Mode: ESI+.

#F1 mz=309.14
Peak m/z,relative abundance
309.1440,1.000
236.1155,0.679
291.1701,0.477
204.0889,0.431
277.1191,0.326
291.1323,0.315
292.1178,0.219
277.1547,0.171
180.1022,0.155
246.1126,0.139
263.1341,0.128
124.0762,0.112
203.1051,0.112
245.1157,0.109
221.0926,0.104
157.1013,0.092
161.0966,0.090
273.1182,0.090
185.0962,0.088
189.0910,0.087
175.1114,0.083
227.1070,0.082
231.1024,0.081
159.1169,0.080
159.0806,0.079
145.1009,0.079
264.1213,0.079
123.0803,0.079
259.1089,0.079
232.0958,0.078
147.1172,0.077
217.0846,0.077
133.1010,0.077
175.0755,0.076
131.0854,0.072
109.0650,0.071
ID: Small ions: 157.1013 C12H13+, 145.1009 C11H13+, 131.0854 C10H11+, 124.0762 C7H10NO+, 123.0803 C8H11O+, 109.0650 C7H9O+. No formula scored well. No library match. Retention 240 s.

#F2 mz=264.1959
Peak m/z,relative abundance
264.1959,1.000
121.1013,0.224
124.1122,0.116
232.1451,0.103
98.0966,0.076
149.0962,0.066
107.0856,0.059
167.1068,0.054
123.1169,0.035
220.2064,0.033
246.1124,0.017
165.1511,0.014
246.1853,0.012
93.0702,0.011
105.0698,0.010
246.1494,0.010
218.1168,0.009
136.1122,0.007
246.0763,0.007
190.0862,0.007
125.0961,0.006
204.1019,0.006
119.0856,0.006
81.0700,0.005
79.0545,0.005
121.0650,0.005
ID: Small ions: 149.0962 C10H13O+, 124.1122 C8H14N+, 123.1169 C9H15+, 121.1013 C9H13+, 107.0856 C8H11+, 98.0966 C6H12N+. No formula scored well. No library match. Retention 241 s.

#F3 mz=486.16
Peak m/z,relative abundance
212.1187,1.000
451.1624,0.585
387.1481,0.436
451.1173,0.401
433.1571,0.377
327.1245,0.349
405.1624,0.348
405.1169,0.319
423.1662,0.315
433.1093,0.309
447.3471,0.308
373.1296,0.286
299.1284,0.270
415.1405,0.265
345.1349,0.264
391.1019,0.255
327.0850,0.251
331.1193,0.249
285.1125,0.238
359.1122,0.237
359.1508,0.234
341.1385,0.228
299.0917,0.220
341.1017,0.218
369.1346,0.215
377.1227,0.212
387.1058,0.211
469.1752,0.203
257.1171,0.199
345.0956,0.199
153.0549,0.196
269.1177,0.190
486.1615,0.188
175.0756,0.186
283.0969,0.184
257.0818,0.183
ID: Small ions: 153.0549 C8H9O3+. No formula scored well. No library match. Retention 244 s.

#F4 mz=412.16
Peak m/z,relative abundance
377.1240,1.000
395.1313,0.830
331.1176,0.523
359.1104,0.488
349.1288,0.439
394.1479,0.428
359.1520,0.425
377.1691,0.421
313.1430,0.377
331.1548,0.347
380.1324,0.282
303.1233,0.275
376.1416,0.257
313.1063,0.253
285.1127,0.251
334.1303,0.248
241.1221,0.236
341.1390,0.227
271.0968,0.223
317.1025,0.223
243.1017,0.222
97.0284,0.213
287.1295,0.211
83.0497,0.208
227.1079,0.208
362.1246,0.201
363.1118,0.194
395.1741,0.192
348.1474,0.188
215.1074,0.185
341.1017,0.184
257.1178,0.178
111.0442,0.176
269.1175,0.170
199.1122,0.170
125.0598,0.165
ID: Small ions: 125.0598 C7H9O2+, 111.0442 C6H7O2+, 97.0284 C5H5O2+, 83.0497 C5H7O+. No formula scored well. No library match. Retention 243 s.

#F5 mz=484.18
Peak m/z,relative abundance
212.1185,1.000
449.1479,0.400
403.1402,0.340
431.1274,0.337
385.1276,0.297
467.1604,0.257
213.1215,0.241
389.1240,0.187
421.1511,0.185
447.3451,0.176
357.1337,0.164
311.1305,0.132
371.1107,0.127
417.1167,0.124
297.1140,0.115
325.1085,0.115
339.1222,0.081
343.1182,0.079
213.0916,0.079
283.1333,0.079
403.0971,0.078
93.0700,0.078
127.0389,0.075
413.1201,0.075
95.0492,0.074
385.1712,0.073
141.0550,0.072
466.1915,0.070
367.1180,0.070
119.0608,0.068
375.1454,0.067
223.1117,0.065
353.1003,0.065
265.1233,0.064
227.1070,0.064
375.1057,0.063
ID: Small ions: 141.0550 C7H9O3+, 127.0389 C6H7O3+, 119.0608 C7H7N2+, 95.0492 C6H7O+, 93.0700 C7H9+. No formula scored well. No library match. Retention 245 s.

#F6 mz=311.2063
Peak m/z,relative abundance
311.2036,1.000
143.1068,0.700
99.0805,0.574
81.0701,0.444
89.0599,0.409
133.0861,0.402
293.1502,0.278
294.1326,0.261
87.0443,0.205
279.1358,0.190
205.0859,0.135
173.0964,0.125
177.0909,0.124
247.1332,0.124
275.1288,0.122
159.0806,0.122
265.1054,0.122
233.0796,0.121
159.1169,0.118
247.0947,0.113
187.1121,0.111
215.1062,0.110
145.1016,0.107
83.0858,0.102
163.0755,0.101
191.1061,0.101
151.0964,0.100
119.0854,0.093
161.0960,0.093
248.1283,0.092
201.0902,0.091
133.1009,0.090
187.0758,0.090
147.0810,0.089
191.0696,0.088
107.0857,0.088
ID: Small ions: 133.0861 C6H13O3+, 107.0857 C8H11+, 99.0805 C6H11O+, 89.0599 C4H9O2+, 87.0443 C4H7O2+, 83.0858 C6H11+, 81.0701 C6H9+. Possible markers: 133.0861 (polyethylene glycol unit), 89.0599 (polyethylene glycol unit). No formula scored well. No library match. Retention 250 s.

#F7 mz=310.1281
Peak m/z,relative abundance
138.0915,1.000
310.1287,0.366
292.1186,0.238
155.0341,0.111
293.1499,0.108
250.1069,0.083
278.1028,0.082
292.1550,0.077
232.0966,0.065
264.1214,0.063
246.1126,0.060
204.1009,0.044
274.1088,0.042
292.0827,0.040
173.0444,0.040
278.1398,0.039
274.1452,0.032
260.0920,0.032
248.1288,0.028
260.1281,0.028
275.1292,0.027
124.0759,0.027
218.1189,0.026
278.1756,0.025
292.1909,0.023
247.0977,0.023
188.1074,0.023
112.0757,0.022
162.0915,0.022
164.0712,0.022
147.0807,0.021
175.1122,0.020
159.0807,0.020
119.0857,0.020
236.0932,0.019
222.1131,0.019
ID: Small ions: 155.0341 C7H7O4+, 138.0915 C8H12NO+. No formula scored well. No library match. Retention 246 s.

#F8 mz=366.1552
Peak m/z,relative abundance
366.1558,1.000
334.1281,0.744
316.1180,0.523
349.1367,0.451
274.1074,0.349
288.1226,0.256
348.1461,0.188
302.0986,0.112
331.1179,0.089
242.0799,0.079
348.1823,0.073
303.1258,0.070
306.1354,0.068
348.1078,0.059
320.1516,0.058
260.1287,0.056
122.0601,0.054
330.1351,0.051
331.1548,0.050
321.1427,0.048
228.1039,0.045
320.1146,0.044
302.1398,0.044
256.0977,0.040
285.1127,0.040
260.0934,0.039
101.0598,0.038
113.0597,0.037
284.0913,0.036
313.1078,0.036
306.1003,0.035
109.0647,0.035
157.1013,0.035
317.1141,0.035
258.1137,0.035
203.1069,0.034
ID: Small ions: 122.0601 C7H8NO+, 101.0598 C5H9O2+. No formula scored well. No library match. Retention 254 s.

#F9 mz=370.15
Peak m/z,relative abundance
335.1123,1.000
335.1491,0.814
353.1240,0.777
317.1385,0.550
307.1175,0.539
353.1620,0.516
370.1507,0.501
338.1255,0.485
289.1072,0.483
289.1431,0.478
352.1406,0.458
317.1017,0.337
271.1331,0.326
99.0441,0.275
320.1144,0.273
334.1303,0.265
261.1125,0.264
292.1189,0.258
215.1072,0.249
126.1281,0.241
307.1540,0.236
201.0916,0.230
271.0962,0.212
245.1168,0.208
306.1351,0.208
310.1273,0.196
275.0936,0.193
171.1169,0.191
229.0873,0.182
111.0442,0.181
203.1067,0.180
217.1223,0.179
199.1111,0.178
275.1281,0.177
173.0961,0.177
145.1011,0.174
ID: Small ions: 145.1011 C11H13+, 126.1281 C8H16N+, 111.0442 C6H7O2+, 99.0441 C5H7O2+. No formula scored well. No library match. Retention 248 s.

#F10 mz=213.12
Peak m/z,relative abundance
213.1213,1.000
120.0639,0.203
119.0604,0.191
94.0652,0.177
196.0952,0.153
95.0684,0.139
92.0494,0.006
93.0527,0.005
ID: No formula scored well. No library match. Retention 245 s.

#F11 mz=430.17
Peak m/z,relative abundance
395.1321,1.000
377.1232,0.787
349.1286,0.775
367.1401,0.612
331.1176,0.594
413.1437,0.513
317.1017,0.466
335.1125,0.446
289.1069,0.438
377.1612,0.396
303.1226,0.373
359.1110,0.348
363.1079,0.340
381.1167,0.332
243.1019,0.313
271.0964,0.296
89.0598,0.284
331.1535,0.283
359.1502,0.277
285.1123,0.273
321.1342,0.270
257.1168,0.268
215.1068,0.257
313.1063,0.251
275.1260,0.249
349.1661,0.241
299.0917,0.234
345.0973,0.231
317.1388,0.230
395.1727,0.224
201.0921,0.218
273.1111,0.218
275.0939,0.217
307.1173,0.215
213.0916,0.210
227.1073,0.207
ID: Small ions: 89.0598 C4H9O2+. Possible markers: 89.0598 (polyethylene glycol unit). No formula scored well. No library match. Retention 254 s.

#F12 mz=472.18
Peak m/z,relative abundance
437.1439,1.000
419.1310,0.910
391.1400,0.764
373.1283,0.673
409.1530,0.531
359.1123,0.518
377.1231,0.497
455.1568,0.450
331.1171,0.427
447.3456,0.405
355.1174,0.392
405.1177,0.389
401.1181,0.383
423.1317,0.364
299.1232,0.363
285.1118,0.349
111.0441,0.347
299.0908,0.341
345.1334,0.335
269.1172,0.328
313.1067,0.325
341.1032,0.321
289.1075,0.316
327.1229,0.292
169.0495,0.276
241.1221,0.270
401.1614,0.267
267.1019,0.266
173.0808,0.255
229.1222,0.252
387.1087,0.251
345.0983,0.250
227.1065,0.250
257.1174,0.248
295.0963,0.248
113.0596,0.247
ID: Small ions: 113.0596 C6H9O2+, 111.0441 C6H7O2+. No formula scored well. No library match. Retention 253 s.

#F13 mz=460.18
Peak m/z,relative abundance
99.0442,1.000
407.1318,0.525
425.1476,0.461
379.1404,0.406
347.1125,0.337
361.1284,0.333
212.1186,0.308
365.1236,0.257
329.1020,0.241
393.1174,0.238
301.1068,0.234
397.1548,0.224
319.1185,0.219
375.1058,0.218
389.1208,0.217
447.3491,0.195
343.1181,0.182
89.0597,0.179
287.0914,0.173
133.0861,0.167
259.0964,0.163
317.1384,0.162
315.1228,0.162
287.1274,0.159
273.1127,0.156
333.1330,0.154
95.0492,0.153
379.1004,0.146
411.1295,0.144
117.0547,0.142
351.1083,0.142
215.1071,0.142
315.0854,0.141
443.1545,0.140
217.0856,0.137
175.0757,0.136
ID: Small ions: 133.0861 C6H13O3+, 117.0547 C5H9O3+, 99.0442 C5H7O2+, 95.0492 C6H7O+, 89.0597 C4H9O2+. Possible markers: 133.0861 (polyethylene glycol unit), 89.0597 (polyethylene glycol unit). No formula scored well. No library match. Retention 247 s.

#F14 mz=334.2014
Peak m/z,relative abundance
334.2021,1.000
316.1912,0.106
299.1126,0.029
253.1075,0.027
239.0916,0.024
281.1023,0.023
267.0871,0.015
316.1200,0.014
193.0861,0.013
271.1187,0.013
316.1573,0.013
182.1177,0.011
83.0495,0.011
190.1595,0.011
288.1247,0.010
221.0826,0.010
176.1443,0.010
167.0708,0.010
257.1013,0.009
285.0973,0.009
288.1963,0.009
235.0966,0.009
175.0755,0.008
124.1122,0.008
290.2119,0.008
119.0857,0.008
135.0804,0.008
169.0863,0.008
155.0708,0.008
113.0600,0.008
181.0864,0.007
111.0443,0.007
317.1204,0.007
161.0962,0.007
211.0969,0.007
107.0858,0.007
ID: Small ions: 169.0863 C9H13O3+, 167.0708 C9H11O3+, 155.0708 C8H11O3+, 135.0804 C9H11O+, 124.1122 C8H14N+, 119.0857 C9H11+, 113.0600 C6H9O2+, 111.0443 C6H7O2+, 107.0858 C8H11+, 83.0495 C5H7O+. No formula scored well. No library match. Retention 240 s.

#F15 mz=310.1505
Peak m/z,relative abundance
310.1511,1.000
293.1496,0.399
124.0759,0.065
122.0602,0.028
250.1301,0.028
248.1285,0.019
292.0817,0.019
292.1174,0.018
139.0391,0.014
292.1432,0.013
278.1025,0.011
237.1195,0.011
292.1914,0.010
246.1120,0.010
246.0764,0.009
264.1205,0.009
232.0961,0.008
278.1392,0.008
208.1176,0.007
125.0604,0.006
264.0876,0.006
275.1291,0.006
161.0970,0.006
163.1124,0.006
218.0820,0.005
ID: No formula scored well. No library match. Retention 239 s.

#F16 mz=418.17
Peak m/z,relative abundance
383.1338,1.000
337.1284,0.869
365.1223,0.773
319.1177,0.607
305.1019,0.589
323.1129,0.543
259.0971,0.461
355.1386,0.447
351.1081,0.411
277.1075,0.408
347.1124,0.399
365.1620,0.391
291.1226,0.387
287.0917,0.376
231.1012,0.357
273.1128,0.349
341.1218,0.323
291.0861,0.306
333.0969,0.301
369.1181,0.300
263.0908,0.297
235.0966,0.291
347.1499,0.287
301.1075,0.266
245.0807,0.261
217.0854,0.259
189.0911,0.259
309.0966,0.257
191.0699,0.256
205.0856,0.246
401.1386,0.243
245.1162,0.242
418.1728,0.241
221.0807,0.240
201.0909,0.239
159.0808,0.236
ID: No formula scored well. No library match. Retention 254 s.

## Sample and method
Source given for the study: environmental samples
Instrument: Q Exactive
Study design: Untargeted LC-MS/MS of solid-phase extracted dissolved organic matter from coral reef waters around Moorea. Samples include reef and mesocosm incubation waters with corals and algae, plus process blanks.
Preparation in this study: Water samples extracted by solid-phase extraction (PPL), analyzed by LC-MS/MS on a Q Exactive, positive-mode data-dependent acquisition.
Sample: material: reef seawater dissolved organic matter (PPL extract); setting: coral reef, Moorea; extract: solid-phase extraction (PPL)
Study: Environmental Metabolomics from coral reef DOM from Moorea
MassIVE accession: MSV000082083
